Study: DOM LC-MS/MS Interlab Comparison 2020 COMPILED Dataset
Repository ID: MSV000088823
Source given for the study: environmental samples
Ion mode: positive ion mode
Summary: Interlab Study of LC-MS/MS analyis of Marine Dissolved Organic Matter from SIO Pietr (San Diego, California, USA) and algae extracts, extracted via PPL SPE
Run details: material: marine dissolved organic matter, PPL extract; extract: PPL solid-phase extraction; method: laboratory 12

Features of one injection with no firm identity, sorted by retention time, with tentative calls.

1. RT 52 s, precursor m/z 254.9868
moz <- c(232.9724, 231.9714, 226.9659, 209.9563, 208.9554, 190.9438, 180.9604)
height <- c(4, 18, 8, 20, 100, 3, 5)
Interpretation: Reads as inorganic or metal-containing ion. Estimated probability 0.80.

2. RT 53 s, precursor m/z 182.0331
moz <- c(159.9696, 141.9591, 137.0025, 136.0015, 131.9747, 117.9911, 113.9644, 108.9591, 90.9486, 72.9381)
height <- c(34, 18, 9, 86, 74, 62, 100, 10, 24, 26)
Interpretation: Reads as inorganic or metal-containing ion. Estimated probability 0.80.

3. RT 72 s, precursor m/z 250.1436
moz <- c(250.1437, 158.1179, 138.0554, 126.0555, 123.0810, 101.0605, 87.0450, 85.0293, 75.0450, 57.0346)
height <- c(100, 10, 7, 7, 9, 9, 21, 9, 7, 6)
ann <- c("precursor", "C8H16NO2+ (loss of C6H4O)", "C7H8NO2+", "C6H8NO2+", NA, "C5H9O2+", "C4H7O2+", "C4H5O2+", "C3H7O2+", "C3H5O+")
Interpretation: Best ion formula, uncertain: C14H20NO3+. Estimated probability 0.82.

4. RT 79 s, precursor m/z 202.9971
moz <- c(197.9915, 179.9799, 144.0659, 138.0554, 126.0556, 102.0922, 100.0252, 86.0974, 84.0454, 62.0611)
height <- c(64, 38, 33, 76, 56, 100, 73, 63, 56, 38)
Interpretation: No confident match or formula.

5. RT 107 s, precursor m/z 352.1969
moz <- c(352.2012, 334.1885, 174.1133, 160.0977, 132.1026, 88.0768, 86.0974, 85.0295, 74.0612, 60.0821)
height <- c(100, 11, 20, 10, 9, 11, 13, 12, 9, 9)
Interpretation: Precursor loses H2O to 334.1885. Low-mass fragments fit 174.1133 C8H16NO3+, 160.0977 C7H14NO3+, 132.1026 C6H14NO2+, 86.0974 C5H12N+. Often a marker: 86.0974 (leucine or isoleucine immonium); isomers are possible.

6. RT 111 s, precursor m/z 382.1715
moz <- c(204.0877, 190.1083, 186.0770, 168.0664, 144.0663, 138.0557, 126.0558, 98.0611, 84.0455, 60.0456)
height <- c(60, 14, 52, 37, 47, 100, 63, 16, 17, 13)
ann <- c("C8H14NO5+", "C8H16NO4+", "C8H12NO4+", "C8H10NO3+", "C6H10NO3+", "C7H8NO2+", "C6H8NO2+", "C5H8NO+", "C4H6NO+", "C2H6NO+")
Interpretation: Tentatively alpha-Fucp-(1->3)-GlcpNAcOMe, COC1OC(CO)C(O)C(OC2OC(C)C(O)C(O)C2O)C1NC(C)=O or a related isomer (C15H27NO10, [M+H]+). Estimated probability 0.51.

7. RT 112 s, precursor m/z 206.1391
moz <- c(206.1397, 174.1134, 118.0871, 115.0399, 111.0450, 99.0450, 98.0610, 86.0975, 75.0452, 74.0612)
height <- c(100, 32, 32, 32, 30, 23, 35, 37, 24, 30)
ann <- c("precursor", "C8H16NO3+ (loss of CH4O)", "C5H12NO2+ (loss of C4H8O2)", NA, "C6H7O2+ (loss of C3H13NO2)", "C5H7O2+", "C5H8NO+", "C5H12N+", "C3H7O2+", "C3H8NO+")
Interpretation: Likely formula C9H19NO4 ([M+H]+, ion C9H20NO4+). Estimated probability 0.73.

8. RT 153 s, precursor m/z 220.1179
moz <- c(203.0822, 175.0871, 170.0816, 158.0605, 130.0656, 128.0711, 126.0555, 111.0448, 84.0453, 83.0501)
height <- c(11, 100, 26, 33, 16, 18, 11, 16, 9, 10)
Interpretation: Likely formula C9H17NO5 ([M+H]+, ion C9H18NO5+).

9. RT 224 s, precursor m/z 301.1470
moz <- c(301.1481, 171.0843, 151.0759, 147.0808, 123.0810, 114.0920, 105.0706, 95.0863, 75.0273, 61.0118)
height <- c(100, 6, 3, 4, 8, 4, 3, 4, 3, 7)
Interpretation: Low-mass fragments fit 114.0920 C6H12NO+, 105.0706 C8H9+, 95.0863 C7H11+.

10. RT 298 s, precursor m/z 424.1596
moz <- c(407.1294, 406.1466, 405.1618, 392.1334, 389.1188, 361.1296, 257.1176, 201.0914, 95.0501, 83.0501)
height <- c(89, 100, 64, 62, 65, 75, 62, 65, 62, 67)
ann <- c(NA, NA, NA, NA, NA, "C19H21O7+ (loss of CH5NO2)", "C16H17O3+", "C13H13O2+", "C6H7O+", "C5H7O+")
Interpretation: The ion is C20H26NO9+. This ion alone may not settle the call. Estimated probability 0.94.

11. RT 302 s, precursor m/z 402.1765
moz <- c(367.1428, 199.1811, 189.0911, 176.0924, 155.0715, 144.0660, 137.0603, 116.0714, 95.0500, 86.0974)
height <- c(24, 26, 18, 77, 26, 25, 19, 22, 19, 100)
ann <- c(NA, NA, "C12H13O2+", "C7H14NO4+", "C8H11O3+", "C6H10NO3+", "C8H9O2+", "C5H10NO2+", "C6H7O+", "C5H12N+")
Interpretation: Best ion formula, uncertain: C18H28NO9+. This ion alone may not settle the call. Estimated probability 0.61.

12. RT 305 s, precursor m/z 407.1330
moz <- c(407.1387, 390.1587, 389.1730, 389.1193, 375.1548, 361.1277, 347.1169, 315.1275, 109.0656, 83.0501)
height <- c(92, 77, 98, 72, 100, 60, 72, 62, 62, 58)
ann <- c("precursor", NA, NA, NA, NA, NA, NA, NA, "C7H9O+", "C5H7O+")
Interpretation: Best ion formula, uncertain: C20H23O9+. Estimated probability 0.75.

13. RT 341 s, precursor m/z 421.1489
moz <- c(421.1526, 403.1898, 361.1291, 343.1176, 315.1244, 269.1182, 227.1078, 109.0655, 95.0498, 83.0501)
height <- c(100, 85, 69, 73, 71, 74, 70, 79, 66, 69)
ann <- c("precursor", NA, "C19H21O7+ (loss of C2H4O2)", NA, "C18H19O5+", "C17H17O3+", "C15H15O2+", "C7H9O+", "C6H7O+", "C5H7O+")
Interpretation: Likely formula C21H24O9 ([M+H]+, ion C21H25O9+). Estimated probability 0.86.

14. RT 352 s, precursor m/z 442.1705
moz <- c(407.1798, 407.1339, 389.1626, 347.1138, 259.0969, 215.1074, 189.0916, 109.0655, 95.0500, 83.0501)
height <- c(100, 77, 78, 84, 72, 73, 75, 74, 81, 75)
ann <- c(NA, "C20H23O9+ (loss of H2O + NH3)", NA, "C18H19O7+ (loss of C2H9NO3)", "C15H15O4+", "C14H15O2+", "C12H13O2+", "C7H9O+", "C6H7O+", "C5H7O+")
Interpretation: Best ion formula, uncertain: C20H28NO10+. Estimated probability 0.50.

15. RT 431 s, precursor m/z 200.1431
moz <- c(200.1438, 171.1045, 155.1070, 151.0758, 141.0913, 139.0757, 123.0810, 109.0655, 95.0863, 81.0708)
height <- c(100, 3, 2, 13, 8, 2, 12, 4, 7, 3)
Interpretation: Likely formula C14H17N ([M+H]+, ion C14H18N+).

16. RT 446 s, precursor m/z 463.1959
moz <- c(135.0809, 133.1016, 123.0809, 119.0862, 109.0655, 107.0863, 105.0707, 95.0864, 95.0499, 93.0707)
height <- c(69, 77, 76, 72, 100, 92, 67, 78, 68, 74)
ann <- c(NA, NA, NA, "C9H11+", "C7H9O+", "C8H11+", "C8H9+", "C7H11+", "C6H7O+", "C7H9+")
Interpretation: Likely formula C24H30O9 ([M+H]+, ion C24H31O9+). Estimated probability 0.71.

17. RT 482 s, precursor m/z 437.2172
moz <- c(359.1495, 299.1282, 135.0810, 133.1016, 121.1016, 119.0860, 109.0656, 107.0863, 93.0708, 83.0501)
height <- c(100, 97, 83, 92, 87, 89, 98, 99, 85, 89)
ann <- c("C20H23O6+ (loss of C3H10O2)", NA, NA, NA, NA, "C9H11+", "C7H9O+", "C8H11+", "C7H9+", "C5H7O+")
Interpretation: Likely formula C23H32O8 ([M+H]+, ion C23H33O8+). Estimated probability 0.90.

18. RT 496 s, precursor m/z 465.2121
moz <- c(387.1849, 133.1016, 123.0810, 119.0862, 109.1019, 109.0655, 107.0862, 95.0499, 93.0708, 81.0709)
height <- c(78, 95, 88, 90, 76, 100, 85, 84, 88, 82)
ann <- c(NA, NA, NA, "C9H11+", "C8H13+", "C7H9O+", "C8H11+", "C6H7O+", "C7H9+", "C6H9+")
Interpretation: Likely formula C24H32O9 ([M+H]+, ion C24H33O9+). Estimated probability 0.87.

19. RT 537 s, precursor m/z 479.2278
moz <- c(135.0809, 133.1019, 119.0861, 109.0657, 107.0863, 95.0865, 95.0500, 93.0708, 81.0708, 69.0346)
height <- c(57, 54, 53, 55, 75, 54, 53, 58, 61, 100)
ann <- c(NA, NA, "C9H11+", "C7H9O+", "C8H11+", "C7H11+", "C6H7O+", "C7H9+", "C6H9+", "C4H5O+")
Interpretation: Likely formula C25H34O9 ([M+H]+, ion C25H35O9+). Estimated probability 0.74.

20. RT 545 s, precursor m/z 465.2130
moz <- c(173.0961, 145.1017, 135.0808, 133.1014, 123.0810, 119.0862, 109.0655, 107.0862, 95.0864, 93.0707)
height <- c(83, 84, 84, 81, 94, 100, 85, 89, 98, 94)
ann <- c("C12H13O+", NA, NA, NA, NA, "C9H11+", "C7H9O+", "C8H11+", "C7H11+", "C7H9+")
Interpretation: Likely formula C24H32O9 ([M+H]+, ion C24H33O9+). Estimated probability 0.87.

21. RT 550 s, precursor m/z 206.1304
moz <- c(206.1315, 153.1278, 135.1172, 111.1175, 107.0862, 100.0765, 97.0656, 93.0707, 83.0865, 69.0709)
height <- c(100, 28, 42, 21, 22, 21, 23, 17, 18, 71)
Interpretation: Low-mass fragments fit 135.1172 C10H15+, 111.1175 C8H15+, 107.0862 C8H11+, 100.0765 C5H10NO+, 97.0656 C6H9O+, 93.0707 C7H9+, 83.0865 C6H11+.

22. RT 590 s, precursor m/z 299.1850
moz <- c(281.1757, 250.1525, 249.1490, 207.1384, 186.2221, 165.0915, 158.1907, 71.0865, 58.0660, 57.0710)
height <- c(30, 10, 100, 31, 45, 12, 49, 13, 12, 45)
ann <- c("C16H25O4+ (loss of H2O)", NA, "C15H21O3+ (loss of CH6O2)", "C13H19O2+ (loss of C3H8O3)", NA, "C10H13O2+", NA, "C5H11+", NA, "C4H9+")
Interpretation: Likely formula C16H26O5 ([M+H]+, ion C16H27O5+). Estimated probability 0.71.

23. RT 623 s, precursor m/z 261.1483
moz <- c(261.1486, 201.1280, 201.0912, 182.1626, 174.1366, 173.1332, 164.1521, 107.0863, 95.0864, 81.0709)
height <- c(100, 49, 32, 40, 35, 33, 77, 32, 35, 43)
ann <- c("precursor", "C14H17O+ (loss of C2H4O2)", "C13H13O2+ (loss of C3H8O)", NA, NA, "C13H17+ (loss of C3H4O3)", NA, "C8H11+", "C7H11+", "C6H9+")
Interpretation: The ion is C16H21O3+. Estimated probability 1.00.

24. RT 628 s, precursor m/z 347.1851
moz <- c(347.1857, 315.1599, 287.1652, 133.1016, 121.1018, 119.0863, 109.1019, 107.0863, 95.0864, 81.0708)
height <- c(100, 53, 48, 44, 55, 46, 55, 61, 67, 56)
ann <- c("precursor", "C19H23O4+ (loss of CH4O)", "C18H23O3+ (loss of C2H4O2)", NA, NA, "C9H11+", "C8H13+", "C8H11+", "C7H11+", "C6H9+")
Interpretation: Best ion formula, uncertain: C20H27O5+. This spectrum alone may not be enough to confirm it. Estimated probability 0.65.

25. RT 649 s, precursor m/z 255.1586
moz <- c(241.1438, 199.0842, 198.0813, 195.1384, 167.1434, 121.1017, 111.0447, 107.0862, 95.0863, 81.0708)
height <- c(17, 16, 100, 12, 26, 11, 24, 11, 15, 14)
ann <- c("C13H21O4+ (loss of CH2)", NA, NA, "C12H19O2+ (loss of C2H4O2)", "C11H19O+ (loss of C3H4O3)", NA, "C6H7O2+", "C8H11+", "C7H11+", "C6H9+")
Interpretation: Likely formula C14H22O4 ([M+H]+, ion C14H23O4+). Estimated probability 0.74.

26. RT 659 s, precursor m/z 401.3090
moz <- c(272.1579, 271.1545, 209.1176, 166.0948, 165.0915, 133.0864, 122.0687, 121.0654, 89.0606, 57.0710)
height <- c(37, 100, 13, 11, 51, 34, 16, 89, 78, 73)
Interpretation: Likely Triton X-45(n=4), CC(C)(C)CC(C)(C)c1ccc(OCCOCCOCCOCCO)cc1 (C22H38O5, [M+NH4]+). The selected precursor is its M+1 isotope peak. Estimated probability 0.73.

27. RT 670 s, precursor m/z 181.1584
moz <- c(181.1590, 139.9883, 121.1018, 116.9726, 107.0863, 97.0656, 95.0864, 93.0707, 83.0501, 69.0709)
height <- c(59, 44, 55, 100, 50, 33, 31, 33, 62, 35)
ann <- c("precursor", NA, NA, NA, "C8H11+ (loss of C4H10O)", "C6H9O+ (loss of C6H12)", "C7H11+ (loss of C5H10O)", "C7H9+ (loss of C5H12O)", "C5H7O+ (loss of C7H14)", "C5H9+")
Interpretation: The ion is C12H21O+. Estimated probability 1.00.

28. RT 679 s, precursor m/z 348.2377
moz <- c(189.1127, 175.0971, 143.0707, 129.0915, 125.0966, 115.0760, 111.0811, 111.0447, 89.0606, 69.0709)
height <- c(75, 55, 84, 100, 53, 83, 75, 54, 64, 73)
ann <- c("C9H17O4+", "C8H15O4+", "C7H11O3+", "C7H13O2+", "C8H13O+", "C6H11O2+", "C7H11O+", "C6H7O2+", "C4H9O2+", "C5H9+")
Interpretation: Likely formula C17H30O6 ([M+NH4]+, ion C17H34NO6+). Estimated probability 0.71.

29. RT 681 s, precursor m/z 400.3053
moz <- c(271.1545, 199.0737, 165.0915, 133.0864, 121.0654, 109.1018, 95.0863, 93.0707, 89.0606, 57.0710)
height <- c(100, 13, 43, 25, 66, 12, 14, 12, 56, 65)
ann <- c("C14H23O5+ (piece *c1ccc(OCCOCCOCCOCCO)cc1)", NA, "C10H13O2+", NA, "C8H9O+", "C8H13+", "C7H11+", "C7H9+", NA, "C4H9+ (piece *C(C)(C)C)")
Interpretation: Likely Triton X-45(n=4), CC(C)(C)CC(C)(C)c1ccc(OCCOCCOCCOCCO)cc1 (C22H38O5, [M+NH4]+). Estimated probability 0.76.
Chance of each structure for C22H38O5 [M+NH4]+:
  Triton X-45(n=4), CC(C)(C)CC(C)(C)c1ccc(OCCOCCOCCOCCO)cc1 (0.76)
  not listed (0.24)

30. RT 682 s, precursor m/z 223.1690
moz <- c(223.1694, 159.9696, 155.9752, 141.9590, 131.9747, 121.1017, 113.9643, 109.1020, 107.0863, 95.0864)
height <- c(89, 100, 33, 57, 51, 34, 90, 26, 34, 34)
ann <- c("precursor", NA, NA, NA, NA, NA, NA, "C8H13+", "C8H11+", "C7H11+")
Interpretation: Best ion formula, uncertain: C14H23O2+. This spectrum alone may not be enough to confirm it. Estimated probability 0.84.

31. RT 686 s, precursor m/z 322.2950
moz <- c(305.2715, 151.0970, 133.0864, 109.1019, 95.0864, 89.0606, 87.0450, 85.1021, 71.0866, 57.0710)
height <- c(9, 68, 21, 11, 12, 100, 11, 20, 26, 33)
ann <- c(NA, "C6H15O4+", NA, "C8H13+", "C7H11+", NA, "C4H7O2+", "C6H13+", "C5H11+", "C4H9+")
Interpretation: Tentatively 2-[2-(2-undecoxyethoxy)ethoxy]ethanol, CCCCCCCCCCCOCCOCCOCCO or a related isomer (C17H36O4, [M+NH4]+). Estimated probability 0.69.
Chance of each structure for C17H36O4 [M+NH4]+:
  2-[2-(2-undecoxyethoxy)ethoxy]ethanol, CCCCCCCCCCCOCCOCCOCCO (0.69)
  not listed (0.31)

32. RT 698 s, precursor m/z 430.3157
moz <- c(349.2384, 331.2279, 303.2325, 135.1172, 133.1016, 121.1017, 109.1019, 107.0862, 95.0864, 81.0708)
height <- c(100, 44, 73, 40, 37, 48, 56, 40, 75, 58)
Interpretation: Tentative formulas, best first: C23H44NO6+ 0.82. Assuming C23H44NO6+: peaks explained: 349.2384 C21H33O4+, 331.2279 C21H31O3+, 303.2325 C20H31O2+, 135.1172 C10H15+, 109.1019 C8H13+, 107.0862 C8H11+, 95.0864 C7H11+, 81.0708 C6H9+.

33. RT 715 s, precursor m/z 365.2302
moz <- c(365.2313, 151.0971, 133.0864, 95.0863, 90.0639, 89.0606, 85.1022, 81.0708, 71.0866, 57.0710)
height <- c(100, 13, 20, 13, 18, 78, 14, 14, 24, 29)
ann <- c("precursor", "C6H15O4+", NA, "C7H11+", NA, NA, "C6H13+", "C6H9+", "C5H11+", "C4H9+")
Interpretation: Likely formula C19H34O5 ([M+Na]+, ion C19H34NaO5+). This ion alone may not settle the call. Estimated probability 0.88.

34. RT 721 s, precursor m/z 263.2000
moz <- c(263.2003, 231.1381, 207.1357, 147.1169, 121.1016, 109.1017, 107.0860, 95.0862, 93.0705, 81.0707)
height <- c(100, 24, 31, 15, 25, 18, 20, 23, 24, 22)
ann <- c("precursor", NA, NA, "C11H15+", NA, "C8H13+", "C8H11+", "C7H11+", "C7H9+", "C6H9+")
Interpretation: The ion is C17H27O2+. Estimated probability 1.00.
